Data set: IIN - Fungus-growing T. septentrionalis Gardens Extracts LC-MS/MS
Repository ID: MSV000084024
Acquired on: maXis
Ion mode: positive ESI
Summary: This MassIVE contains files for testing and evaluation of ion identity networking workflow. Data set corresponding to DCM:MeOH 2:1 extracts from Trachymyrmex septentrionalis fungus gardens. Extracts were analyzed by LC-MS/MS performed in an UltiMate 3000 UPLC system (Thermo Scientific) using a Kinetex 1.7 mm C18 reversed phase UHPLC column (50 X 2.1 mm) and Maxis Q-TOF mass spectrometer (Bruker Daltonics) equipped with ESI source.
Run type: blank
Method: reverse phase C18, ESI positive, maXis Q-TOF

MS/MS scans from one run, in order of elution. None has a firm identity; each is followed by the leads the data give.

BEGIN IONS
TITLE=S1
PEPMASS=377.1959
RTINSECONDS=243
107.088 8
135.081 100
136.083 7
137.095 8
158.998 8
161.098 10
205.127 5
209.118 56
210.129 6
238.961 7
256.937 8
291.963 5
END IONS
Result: [M+H]+ of C21H28O6, probably Bisphenol A bis(2,3-dihydroxypropyl) ether, CC(C)(c1ccc(OCC(O)CO)cc1)c1ccc(OCC(O)CO)cc1. This scan alone may not settle the call.
Chance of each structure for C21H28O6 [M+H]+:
0.78 Bisphenol A bis(2,3-dihydroxypropyl) ether, CC(C)(c1ccc(OCC(O)CO)cc1)c1ccc(OCC(O)CO)cc1
0.22 other

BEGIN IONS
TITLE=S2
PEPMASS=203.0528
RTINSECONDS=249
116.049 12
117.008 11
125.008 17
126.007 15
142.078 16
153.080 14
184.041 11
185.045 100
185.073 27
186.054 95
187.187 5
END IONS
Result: Composition C12H11OS+; not identified further. This scan alone may not settle the call. Much of the strong signal is not assigned to this ion.

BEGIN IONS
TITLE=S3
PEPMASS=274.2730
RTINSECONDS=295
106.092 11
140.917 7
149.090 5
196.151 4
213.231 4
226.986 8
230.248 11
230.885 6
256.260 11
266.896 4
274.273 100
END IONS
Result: Best ion formula, uncertain: C16H36NO2+.

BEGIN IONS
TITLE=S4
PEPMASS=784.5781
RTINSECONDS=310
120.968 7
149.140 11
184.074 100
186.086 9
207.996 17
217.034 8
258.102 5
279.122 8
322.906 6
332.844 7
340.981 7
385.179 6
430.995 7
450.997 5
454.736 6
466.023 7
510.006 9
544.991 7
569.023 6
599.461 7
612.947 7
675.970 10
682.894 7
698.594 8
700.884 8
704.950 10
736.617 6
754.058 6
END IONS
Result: A weak lead: PC 36:3, C44H82NO8P, [M+H]+.

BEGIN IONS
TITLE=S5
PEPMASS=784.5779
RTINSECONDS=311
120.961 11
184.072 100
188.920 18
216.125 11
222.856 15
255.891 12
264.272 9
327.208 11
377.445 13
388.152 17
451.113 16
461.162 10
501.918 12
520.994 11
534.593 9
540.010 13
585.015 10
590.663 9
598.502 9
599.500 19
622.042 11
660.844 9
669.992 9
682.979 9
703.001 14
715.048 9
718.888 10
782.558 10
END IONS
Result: Best ion formula, uncertain: C44H83NO8P+. This scan alone may not settle the call.

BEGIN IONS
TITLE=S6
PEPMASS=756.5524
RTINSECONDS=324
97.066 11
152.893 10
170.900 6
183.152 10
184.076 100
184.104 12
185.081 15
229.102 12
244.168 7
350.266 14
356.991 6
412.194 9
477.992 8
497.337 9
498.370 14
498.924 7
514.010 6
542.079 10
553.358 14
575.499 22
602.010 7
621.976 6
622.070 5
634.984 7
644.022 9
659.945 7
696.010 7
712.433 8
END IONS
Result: Likely the lipid PC 34:3 (C42H78NO8P, [M+H]+).

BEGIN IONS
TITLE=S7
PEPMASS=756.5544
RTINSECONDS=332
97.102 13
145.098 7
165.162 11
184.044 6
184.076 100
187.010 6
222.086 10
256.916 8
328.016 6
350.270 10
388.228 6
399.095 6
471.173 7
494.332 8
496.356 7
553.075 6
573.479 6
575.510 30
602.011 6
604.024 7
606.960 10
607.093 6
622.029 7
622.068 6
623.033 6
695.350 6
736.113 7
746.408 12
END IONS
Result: C42H79NO8P+; most likely C42H78NO8P as [M+H]+. No structure assigned. Likely class: Glycerophospholipids.

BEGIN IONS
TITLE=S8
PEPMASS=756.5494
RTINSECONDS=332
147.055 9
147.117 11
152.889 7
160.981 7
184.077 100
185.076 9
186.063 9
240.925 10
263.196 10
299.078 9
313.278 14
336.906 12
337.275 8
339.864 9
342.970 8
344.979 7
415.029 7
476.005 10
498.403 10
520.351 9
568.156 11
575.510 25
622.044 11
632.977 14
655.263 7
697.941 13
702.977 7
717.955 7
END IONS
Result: Likely the lipid PC 34:3 (C42H78NO8P, [M+H]+).
